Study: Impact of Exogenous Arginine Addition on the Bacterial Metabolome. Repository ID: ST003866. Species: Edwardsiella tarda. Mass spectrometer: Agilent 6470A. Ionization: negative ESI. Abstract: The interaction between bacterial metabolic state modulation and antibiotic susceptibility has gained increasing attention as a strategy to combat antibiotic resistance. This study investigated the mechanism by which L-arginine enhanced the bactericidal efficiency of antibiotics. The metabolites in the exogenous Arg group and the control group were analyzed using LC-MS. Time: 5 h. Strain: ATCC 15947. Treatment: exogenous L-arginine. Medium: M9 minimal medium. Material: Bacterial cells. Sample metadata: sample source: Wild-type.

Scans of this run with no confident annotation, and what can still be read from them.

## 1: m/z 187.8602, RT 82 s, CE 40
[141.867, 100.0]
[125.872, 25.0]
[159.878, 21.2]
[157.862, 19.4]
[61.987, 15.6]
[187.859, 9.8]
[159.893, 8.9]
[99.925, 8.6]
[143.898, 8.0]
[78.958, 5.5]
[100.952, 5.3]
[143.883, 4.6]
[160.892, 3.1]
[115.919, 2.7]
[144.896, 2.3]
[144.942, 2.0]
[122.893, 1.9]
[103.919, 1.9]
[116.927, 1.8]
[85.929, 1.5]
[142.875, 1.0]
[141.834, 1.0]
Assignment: Likely inorganic or metal-containing ion. The spectrum may be mixed.

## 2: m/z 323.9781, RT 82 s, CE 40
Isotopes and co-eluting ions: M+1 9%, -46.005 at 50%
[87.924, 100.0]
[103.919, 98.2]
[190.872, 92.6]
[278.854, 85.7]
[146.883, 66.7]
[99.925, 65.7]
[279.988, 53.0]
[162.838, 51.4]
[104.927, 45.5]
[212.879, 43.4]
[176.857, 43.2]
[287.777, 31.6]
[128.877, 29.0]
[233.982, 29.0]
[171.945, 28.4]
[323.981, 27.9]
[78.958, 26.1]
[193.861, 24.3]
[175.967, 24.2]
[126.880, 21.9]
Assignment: Likely inorganic or metal-containing ion.

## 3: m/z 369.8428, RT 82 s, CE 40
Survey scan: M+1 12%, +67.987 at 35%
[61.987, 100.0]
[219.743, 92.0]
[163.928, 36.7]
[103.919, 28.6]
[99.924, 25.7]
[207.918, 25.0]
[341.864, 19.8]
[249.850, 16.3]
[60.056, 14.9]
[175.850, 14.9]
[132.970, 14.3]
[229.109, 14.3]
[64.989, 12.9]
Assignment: Likely inorganic or metal-containing ion.

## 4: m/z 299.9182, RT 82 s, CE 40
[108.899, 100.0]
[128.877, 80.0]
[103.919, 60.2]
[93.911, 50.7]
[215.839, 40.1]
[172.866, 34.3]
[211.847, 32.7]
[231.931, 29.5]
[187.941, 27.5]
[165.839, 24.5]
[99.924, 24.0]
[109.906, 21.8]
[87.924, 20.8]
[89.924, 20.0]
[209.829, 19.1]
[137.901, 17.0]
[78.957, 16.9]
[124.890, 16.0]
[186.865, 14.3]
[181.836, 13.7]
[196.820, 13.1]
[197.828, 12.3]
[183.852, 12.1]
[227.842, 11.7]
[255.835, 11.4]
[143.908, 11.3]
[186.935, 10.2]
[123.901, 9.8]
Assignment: Likely inorganic or metal-containing ion. The spectrum may be mixed.

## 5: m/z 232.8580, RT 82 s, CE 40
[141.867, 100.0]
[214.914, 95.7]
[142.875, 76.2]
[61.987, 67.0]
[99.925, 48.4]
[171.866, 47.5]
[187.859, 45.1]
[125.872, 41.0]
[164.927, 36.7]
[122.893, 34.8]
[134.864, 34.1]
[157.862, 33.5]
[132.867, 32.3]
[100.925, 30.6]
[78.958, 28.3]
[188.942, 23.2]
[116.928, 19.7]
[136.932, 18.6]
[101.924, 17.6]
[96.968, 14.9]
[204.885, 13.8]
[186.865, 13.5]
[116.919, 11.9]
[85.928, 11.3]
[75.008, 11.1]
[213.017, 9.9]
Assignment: Likely inorganic or metal-containing ion. The spectrum may be mixed.

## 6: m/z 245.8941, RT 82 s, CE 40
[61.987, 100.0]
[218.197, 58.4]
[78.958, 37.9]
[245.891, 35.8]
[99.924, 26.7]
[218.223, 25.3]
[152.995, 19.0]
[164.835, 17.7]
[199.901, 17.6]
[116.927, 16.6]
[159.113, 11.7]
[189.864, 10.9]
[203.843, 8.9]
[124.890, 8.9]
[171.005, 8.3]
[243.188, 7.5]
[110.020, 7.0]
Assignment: Likely inorganic or metal-containing ion. The spectrum may be mixed.

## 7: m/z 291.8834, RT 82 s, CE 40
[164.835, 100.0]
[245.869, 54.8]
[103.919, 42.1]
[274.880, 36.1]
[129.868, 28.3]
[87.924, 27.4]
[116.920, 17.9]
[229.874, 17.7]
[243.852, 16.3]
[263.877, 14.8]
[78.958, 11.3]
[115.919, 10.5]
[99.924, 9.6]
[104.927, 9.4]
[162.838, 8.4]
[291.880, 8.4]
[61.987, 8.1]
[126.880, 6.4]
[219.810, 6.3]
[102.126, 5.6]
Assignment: Likely inorganic or metal-containing ion. The spectrum may be mixed.

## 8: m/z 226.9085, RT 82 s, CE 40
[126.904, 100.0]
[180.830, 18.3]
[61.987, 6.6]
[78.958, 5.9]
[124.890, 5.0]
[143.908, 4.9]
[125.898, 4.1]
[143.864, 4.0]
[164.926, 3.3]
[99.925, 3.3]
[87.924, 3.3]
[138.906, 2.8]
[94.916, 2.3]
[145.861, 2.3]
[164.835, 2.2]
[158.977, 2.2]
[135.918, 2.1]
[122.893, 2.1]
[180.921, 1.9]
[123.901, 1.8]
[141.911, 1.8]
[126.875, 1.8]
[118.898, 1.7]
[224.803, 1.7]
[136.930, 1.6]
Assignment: Likely inorganic or metal-containing ion. The spectrum may be mixed.

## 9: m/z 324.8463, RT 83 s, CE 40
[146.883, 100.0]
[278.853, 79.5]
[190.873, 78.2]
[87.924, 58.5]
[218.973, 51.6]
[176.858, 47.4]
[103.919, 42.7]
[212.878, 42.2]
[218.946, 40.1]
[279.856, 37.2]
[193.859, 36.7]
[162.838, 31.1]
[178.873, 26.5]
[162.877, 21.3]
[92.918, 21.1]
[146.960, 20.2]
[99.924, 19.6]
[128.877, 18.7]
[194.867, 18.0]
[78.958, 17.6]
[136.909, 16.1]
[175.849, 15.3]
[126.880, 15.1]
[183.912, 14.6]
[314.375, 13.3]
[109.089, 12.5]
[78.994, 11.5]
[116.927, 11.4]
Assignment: Likely inorganic or metal-containing ion. The spectrum may be mixed.

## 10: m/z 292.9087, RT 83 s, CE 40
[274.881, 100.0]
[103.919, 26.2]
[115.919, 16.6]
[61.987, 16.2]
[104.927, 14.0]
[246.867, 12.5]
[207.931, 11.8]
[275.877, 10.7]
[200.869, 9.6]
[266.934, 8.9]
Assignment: Likely inorganic or metal-containing ion. The spectrum may be mixed.

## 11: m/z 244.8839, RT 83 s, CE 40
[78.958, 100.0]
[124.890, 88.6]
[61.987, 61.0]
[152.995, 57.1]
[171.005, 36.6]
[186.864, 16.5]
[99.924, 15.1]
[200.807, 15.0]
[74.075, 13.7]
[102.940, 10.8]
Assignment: Likely inorganic or metal-containing ion. The spectrum may be mixed.

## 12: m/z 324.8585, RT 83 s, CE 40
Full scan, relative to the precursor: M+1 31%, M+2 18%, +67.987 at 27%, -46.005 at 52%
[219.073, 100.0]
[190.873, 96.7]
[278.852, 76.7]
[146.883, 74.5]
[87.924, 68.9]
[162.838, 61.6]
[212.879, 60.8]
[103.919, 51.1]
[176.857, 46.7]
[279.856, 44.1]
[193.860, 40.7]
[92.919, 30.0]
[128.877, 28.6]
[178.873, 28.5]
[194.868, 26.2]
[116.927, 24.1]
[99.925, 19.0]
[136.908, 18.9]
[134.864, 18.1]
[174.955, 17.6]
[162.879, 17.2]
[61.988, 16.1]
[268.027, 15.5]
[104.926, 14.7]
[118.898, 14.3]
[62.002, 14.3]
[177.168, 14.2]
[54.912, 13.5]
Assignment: Likely inorganic or metal-containing ion.

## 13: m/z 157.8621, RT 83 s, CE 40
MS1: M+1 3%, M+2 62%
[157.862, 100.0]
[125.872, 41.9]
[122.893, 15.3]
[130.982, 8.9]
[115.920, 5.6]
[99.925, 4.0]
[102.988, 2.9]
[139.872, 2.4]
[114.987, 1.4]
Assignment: Likely inorganic or metal-containing ion.

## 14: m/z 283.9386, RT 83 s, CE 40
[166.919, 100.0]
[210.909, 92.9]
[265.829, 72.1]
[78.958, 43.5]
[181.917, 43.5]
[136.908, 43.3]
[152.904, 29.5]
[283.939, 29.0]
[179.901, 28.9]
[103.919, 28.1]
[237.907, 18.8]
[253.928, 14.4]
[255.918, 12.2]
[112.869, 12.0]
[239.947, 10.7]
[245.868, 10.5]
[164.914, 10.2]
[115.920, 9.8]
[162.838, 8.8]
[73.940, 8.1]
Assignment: Likely inorganic or metal-containing ion.

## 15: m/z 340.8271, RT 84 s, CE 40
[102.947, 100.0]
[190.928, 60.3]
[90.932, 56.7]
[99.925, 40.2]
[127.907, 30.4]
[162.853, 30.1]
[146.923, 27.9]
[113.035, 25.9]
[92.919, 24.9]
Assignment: Likely inorganic or metal-containing ion.

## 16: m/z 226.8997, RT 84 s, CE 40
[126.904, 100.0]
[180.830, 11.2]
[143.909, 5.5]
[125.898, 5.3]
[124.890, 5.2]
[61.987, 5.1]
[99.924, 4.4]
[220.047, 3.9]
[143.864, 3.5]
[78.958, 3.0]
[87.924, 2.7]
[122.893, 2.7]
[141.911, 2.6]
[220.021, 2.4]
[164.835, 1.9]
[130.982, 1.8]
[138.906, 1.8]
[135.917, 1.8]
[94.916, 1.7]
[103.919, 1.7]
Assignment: Likely inorganic or metal-containing ion. The spectrum may be mixed.

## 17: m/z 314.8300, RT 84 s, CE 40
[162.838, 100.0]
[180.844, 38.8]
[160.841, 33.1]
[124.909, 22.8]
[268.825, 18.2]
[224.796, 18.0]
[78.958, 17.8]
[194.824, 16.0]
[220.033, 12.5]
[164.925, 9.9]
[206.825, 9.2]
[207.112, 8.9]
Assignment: Likely inorganic or metal-containing ion. The spectrum may be mixed.

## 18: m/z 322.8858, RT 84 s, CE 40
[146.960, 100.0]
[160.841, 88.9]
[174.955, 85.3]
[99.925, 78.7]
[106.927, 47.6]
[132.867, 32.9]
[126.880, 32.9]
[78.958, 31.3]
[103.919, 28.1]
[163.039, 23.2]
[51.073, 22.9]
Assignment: Likely inorganic or metal-containing ion. The spectrum may be mixed.

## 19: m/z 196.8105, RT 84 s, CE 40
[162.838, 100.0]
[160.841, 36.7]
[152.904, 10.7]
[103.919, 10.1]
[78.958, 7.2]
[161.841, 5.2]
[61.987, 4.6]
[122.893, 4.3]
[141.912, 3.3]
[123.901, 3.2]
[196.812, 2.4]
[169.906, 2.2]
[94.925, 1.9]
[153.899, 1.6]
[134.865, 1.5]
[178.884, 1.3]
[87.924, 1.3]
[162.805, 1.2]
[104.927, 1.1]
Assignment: Likely inorganic or metal-containing ion. The spectrum may be mixed.
